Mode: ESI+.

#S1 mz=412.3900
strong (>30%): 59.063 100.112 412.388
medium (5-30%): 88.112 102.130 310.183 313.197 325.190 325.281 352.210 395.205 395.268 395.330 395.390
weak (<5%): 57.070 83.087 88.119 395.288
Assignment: Low-mass fragments fit 100.112 C6H14N+, 88.112 C5H14N+. RT 164 s.

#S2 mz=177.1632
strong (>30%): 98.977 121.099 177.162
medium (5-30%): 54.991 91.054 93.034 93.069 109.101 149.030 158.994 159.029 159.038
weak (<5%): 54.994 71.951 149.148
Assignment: Low-mass fragments fit 109.101 C8H13+, 93.069 C7H9+, 91.054 C7H7+. RT 161 s.

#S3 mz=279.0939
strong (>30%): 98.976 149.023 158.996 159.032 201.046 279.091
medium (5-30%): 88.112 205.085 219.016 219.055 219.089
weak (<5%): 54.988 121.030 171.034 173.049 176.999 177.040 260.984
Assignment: Ion formula C18H16OP+; adduct and structure open. Some main peaks are unassigned, so the spectrum may be mixed. RT 163 s.

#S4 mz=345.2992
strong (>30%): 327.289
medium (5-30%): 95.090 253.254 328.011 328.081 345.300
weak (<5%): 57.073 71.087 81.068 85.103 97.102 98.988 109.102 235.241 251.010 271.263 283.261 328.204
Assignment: A weak lead: MG 17:0, C20H40O4, [M+H]+. This scan alone may not settle the call. Estimated probability 0.58. RT 184 s.
Assigned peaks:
  m/z 345.300 C20H41O4+ precursor
  m/z 327.289 C20H39O3+ (H2O lost)
  m/z 253.254 C17H33O+ (C3H8O3 lost)
  m/z 235.241 C17H31+

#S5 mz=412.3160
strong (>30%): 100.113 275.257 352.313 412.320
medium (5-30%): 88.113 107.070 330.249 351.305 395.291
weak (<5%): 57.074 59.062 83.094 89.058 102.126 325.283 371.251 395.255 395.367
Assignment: Losses from the precursor: NH3 to 395.291. Low-mass fragments fit 107.070 C4H11O3+, 100.113 C6H14N+, 88.113 C5H14N+. RT 182 s.

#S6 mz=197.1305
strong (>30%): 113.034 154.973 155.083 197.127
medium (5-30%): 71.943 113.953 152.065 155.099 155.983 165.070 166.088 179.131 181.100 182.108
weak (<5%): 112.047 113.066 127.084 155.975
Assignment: Losses from the precursor: CH5N to 166.088. RT 163 s.

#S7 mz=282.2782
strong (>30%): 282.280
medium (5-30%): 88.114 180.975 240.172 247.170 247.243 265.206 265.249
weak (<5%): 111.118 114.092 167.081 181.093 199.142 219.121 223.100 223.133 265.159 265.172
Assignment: Best ion formula, uncertain: C18H36NO+. RT 159 s.

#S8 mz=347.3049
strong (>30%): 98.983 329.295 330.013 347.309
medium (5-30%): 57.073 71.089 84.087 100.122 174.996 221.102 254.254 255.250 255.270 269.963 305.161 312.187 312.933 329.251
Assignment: Best ion formula, uncertain: C20H44O2P+. This scan alone may not settle the call. RT 189 s.

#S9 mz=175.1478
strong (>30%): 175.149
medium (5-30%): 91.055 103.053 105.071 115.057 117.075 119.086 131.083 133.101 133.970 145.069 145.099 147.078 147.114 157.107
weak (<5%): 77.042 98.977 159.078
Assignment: Losses from the precursor: C3H6 to 133.101, C4H8 to 119.086. Low-mass fragments fit 133.101 C10H13+, 119.086 C9H11+, 105.071 C8H9+, 91.055 C7H7+. Possible markers: 91.055 (benzyl or tropylium). RT 161 s.

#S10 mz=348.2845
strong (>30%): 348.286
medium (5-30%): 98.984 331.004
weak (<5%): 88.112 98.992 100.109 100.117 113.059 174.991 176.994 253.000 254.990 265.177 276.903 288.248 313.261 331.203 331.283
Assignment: Best ion formula, uncertain: C20H39NNaO2+. This ion alone may not settle the call. RT 179 s.

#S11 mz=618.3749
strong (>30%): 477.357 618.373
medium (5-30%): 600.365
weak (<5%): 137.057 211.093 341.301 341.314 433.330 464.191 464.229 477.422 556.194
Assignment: Losses from the precursor: H2O to 600.365, C2H8NO4P to 477.357. Formula candidates: C33H52N3O8+, score 0.13. RT 162 s.

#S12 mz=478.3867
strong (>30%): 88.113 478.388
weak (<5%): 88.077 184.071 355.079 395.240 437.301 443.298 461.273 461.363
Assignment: Best ion formula, uncertain: C29H52NO4+. Estimated probability 0.55. RT 172 s.
Assigned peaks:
  m/z 478.388 C29H52NO4+ precursor
  m/z 88.113 C5H14N+

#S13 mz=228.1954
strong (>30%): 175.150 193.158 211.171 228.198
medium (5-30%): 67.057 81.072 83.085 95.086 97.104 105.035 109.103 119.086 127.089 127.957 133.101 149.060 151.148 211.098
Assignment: Losses from the precursor: H2O + NH3 to 193.158. Low-mass fragments fit 151.148 C11H19+, 95.086 C7H11+, 83.085 C6H11+. RT 195 s.

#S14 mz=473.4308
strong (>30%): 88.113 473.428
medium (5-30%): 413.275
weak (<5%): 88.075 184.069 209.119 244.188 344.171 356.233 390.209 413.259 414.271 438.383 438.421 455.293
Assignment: Low-mass fragments fit 88.113 C5H14N+. Formula candidates: C27H57N2O4+, score 0.38. RT 180 s.

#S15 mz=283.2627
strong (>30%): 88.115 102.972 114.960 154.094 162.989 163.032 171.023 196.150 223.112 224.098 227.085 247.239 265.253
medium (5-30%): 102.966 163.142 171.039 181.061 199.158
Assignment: Losses from the precursor: H2O to 265.253. RT 176 s.

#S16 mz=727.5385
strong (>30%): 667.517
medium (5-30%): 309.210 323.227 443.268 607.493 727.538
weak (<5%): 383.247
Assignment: Losses from the precursor: C2H4O2 to 667.517. Formula candidates: C38H81O8P2+, score 0.21; C40H76N2O7P+, score 0.09. RT 191 s.

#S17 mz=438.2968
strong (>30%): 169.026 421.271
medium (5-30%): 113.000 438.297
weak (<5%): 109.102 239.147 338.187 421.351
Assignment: Losses from the precursor: NH3 to 421.271. Formula candidates: C21H45NO6P+, score 0.80. If C21H45NO6P+: assigned ions: 421.271 C21H42O6P+, 169.026 C4H10O5P+, 113.000 CH6O4P+. RT 190 s.

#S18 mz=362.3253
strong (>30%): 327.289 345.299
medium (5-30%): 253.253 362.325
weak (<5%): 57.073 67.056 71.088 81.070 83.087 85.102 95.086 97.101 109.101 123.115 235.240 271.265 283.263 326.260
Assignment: Likely the lipid MG 17:0 (C20H40O4, [M+NH4]+). Estimated probability 0.83. RT 182 s.
Assigned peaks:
  m/z 362.325 C20H44NO4+ precursor
  m/z 345.299 C20H41O4+ (NH3 lost)
  m/z 327.289 C20H39O3+ (H2O + NH3 lost)
  m/z 271.265 C17H35O2+ (C3H9NO2 lost)
  m/z 253.253 C17H33O+

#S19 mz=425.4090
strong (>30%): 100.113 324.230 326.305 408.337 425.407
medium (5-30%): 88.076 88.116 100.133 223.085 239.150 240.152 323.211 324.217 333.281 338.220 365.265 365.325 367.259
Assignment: Low-mass fragments fit 100.113 C6H14N+, 88.076 C4H10NO+. RT 179 s.

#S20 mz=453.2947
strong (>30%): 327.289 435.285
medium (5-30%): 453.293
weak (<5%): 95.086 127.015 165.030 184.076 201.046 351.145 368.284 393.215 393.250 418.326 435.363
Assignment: C22H46O7P+; most likely C22H45O7P as [M+H]+. No structure assigned. Likely class: Glycerophospholipids. Estimated probability 0.84. RT 190 s.
Ranked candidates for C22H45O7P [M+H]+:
  CCCCCCCCCCCCCCCCC(=O)OCC(O)COP(=O)(OC)OC (in silico): 0.15
  not listed: 0.85
Assigned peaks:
  m/z 453.293 C22H46O7P+ precursor
  m/z 435.285 C22H44O6P+ (H2O lost)
  m/z 327.289 C20H39O3+
  m/z 127.015 C2H8O4P+

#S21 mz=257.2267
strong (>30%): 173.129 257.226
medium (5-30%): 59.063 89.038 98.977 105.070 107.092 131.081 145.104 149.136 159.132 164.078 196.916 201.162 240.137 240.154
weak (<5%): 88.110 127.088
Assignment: Best ion formula, uncertain: C19H29+. RT 161 s.

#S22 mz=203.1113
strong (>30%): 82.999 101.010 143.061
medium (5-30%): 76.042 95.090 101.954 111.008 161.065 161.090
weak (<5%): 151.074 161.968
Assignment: Losses from the precursor: C3H6 to 161.065. RT 168 s.

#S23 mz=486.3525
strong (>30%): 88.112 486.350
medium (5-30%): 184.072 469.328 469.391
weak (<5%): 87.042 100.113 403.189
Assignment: Losses from the precursor: NH3 to 469.328. Formula candidates: C25H48N3O6+, score 0.63. If C25H48N3O6+: assigned ions: 469.328 C25H45N2O6+, 184.072 C7H10N3O3+, 100.113 C6H14N+, 88.112 C5H14N+. RT 160 s.

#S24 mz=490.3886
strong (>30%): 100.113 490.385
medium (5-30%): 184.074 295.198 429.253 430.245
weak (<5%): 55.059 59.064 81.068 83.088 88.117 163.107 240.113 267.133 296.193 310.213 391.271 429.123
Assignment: Best ion formula, uncertain: C30H52NO4+. This scan alone may not settle the call. Estimated probability 0.71. RT 162 s.
Assigned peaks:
  m/z 490.385 C30H52NO4+ precursor
  m/z 184.074 C9H12O4+•
  m/z 100.113 C6H14N+

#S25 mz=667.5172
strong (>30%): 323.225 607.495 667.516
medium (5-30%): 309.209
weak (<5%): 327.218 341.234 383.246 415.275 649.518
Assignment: Losses from the precursor: C2H4O2 to 607.495. Formula candidates: C36H77O6P2+, score 0.26. RT 187 s.

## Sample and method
Sample origin: Mus musculus
Run details: genotype: db/db; health: diabetic; material: retina; enos background: +/+
Study: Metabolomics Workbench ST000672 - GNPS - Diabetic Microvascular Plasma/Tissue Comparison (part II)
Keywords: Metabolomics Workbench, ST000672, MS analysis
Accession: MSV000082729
